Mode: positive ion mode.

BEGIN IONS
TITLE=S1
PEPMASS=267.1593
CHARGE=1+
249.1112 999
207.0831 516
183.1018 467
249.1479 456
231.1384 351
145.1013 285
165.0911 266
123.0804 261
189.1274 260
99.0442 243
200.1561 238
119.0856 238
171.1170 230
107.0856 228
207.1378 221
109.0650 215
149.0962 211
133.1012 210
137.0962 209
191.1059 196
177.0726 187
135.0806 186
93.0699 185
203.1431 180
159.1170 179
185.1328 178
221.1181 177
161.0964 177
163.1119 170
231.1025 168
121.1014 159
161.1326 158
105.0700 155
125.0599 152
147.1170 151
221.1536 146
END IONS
Ion formula C15H23O4+; adduct and structure open. Confidence 0.99. Elutes at 398 s.
Annotated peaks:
- 93.0699: C7H9+ (loss of C8H14O4)
- 99.0442: C5H7O2+ (loss of C10H16O2)
- 105.0700: C8H9+ (loss of C7H14O4)
- 107.0856: C8H11+ (loss of C7H12O4)
- 109.0650: C7H9O+ (loss of C8H14O3)
- 119.0856: C9H11+ (loss of C6H12O4)
- 121.1014: C9H13+ (loss of C6H10O4)
- 123.0804: C8H11O+ (loss of C7H12O3)
- 125.0599: C7H9O2+ (loss of C8H14O2)
- 133.1012: C10H13+ (loss of C5H10O4)
- 135.0806: C9H11O+ (loss of C6H12O3)
- 137.0962: C9H13O+ (loss of C6H10O3)
- 145.1013: C11H13+ (loss of C4H10O4)
- 147.1170: C11H15+ (loss of C4H8O4)
- 149.0962: C10H13O+ (loss of C5H10O3)
- 159.1170: C12H15+ (loss of C3H8O4)
- 161.0964: C11H13O+ (loss of C4H10O3)
- 161.1326: C12H17+ (loss of C3H6O4)
- 163.1119: C11H15O+ (loss of C4H8O3)
- 165.0911: C10H13O2+ (loss of C5H10O2)
- 171.1170: C13H15+ (loss of C2H8O4)
- 183.1018: C10H15O3+ (loss of C5H8O)
- 185.1328: C14H17+ (loss of CH6O4)
- 189.1274: C13H17O+ (loss of C2H6O3)
- 191.1059: C12H15O2+ (loss of C3H8O2)
- 203.1431: C14H19O+ (loss of CH2O2 + H2O)
- 207.1378: C13H19O2+ (loss of C2H4O2)
- 221.1181: C13H17O3+ (loss of C2H6O)
- 221.1536: C14H21O2+ (loss of CH2O2)
- 231.1384: C15H19O2+ (loss of 2 H2O)
- 249.1479: C15H21O3+ (loss of H2O)

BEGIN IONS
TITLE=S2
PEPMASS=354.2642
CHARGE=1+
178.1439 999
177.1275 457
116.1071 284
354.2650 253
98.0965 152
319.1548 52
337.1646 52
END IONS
Ion C20H36NO4+, likely [M+H]+ of C20H35NO4; structure open. Likely class: Benzene and substituted derivatives. Confidence 0.87. Elutes at 402 s.
Annotated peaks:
- 98.0965: C6H12N+
- 116.1071: C6H14NO+
- 177.1275: C12H17O+ (loss of C8H19NO3)
- 178.1439: C8H20NO3+ (loss of C12H16O)
- 354.2650: C20H36NO4+ (precursor)

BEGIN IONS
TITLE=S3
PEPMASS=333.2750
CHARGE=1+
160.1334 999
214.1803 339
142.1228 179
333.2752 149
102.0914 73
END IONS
Ion formula probably C17H37N2O4+. Another ion of the same compound would help confirm this. Confidence 0.66. Elutes at 402 s.
Annotated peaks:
- 102.0914: C5H12NO+
- 142.1228: C8H16NO+ (loss of C9H21NO3)
- 160.1334: C8H18NO2+ (loss of C9H19NO2)
- 214.1803: C12H24NO2+ (loss of C5H13NO2)
- 333.2752: C17H37N2O4+ (precursor)

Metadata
Source given for the study: environmental samples
Mass spectrometer: Q Exactive
Study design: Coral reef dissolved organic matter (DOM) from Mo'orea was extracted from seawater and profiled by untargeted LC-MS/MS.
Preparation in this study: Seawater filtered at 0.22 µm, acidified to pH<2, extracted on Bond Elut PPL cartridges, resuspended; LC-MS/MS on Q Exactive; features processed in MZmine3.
Sample: method: Q Exactive LC-MS/MS, PPL extract; material: seawater DOM (PPL extract); setting: coral reef, Mo'orea
Dataset: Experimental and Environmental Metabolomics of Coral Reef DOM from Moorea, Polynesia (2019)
